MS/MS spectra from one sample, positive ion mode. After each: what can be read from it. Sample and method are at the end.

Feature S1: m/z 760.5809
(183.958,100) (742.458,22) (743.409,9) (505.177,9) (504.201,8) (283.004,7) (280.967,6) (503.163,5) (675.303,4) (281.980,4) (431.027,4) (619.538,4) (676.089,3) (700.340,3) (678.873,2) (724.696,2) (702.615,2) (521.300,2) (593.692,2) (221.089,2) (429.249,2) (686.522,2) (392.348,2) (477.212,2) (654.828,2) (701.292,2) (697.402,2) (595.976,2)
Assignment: The ion is C42H83NO8P+. This scan alone may not settle the call. Much of the strong signal is not assigned to this ion. tR 5373 s.

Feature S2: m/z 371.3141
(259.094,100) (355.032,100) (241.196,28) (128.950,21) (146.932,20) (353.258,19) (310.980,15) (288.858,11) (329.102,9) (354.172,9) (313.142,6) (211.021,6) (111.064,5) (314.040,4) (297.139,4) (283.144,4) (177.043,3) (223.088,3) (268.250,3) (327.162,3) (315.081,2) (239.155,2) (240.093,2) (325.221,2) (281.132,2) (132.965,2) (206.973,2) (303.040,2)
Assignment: The ion is C22H43O4+. This scan alone may not settle the call. Much of the strong signal is not assigned to this ion. tR 5374 s.

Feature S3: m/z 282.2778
(282.279,100)(C18H36NO+ (precursor)) (247.241,38)(C18H31+ (H2O + NH3 lost)) (265.252,33)(C18H33O+ (NH3 lost)) (97.101,16)(C7H13+) (135.117,13)(C10H15+) (149.132,12)(C11H17+) (114.091,12)(C6H12NO+) (95.085,12)(C7H11+) (111.117,11)(C8H15+) (128.107,10)(C7H14NO+) (109.101,9)(C8H13+) (121.101,9)(C9H13+) (163.148,9) (100.075,8)(C5H10NO+) (142.122,7)(C8H16NO+) (123.117,6)(C9H15+) (111.080,6)(C7H11O+) (125.096,6)(C8H13O+) (139.111,6)(C9H15O+) (177.163,6) (156.138,5)(C9H18NO+) (170.154,4)(C10H20NO+) (153.127,4)(C10H17O+) (191.179,4) (97.065,4)(C6H9O+) (137.132,4)(C10H17+) (107.085,4)(C8H11+) (198.185,4)(C12H24NO+ (C6H12 lost))
Assignment: A weak lead: FA 18:1 amide, C18H35NO, [M+H]+. Confidence 0.53. tR 5386 s.

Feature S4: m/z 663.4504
(495.264,100)(C30H40O4P+) (551.327,66)(C34H48O4P+) (607.389,17)(C38H56O4P+ (C4H8 lost)) (439.202,13)(C26H32O4P+) (663.457,1)(C42H64O4P+ (precursor))
Assignment: Likely Tris(2,4-di-tert-butylphenyl)phosphate, CC(C)(C)c1ccc(OP(=O)(Oc2ccc(C(C)(C)C)cc2C(C)(C)C)Oc2ccc(C(C)(C)C)cc2C(C)(C)C)c(C(C)(C)C)c1 (C42H63O4P, [M+H]+). Confidence 0.80. tR 5388 s.
Possible structures for C42H63O4P [M+H]+ (probability): Tris(2,4-di-tert-butylphenyl)phosphate, CC(C)(C)c1ccc(OP(=O)(Oc2ccc(C(C)(C)C)cc2C(C)(C)C)Oc2ccc(C(C)(C)C)cc2C(C)(C)C)c(C(C)(C)C)c1 (0.80); tris(3,5-ditert-butylphenyl) phosphate, CC(C)(C)c1cc(OP(=O)(Oc2cc(C(C)(C)C)cc(C(C)(C)C)c2)Oc2cc(C(C)(C)C)cc(C(C)(C)C)c2)cc(C(C)(C)C)c1 (0.04); not listed (0.16)

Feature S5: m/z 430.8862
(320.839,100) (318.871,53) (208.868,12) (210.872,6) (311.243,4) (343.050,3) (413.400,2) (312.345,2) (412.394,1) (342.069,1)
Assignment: Likely inorganic or metal-containing ion. This scan alone may not settle the call. Confidence 0.78. tR 5390 s.

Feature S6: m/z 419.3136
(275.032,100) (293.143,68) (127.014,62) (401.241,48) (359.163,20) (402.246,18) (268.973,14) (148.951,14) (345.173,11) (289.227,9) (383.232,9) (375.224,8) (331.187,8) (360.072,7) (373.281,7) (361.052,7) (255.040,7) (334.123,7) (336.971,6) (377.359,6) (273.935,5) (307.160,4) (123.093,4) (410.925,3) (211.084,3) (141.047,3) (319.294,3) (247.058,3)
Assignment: Tentative composition C26H43O4+. This scan alone may not settle the call. Much of the strong signal is not assigned to this ion. tR 5394 s.

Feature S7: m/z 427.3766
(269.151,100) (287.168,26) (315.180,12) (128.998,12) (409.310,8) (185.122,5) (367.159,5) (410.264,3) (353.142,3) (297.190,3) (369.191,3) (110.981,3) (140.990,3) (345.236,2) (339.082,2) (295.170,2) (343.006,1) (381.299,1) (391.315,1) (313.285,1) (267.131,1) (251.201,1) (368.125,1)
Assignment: The ion is C26H51O4+. This scan alone may not settle the call. Much of the strong signal is not assigned to this ion. tR 5397 s.

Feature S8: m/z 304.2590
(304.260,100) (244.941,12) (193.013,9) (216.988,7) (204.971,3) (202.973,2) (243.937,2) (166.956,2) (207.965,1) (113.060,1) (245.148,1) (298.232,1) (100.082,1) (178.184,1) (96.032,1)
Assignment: The ion is C18H35NNaO+. This ion alone may not settle the call. tR 5397 s.

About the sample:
Source: Mus musculus
Mass spectrometer: LTQ Orbitrap Velos
Strain: C57BL/6J
Treatment: wild-type West Nile virus
Extract: MPLEx chloroform/methanol, lipid phase
Material: brain cortex
Time: 1 days
Method: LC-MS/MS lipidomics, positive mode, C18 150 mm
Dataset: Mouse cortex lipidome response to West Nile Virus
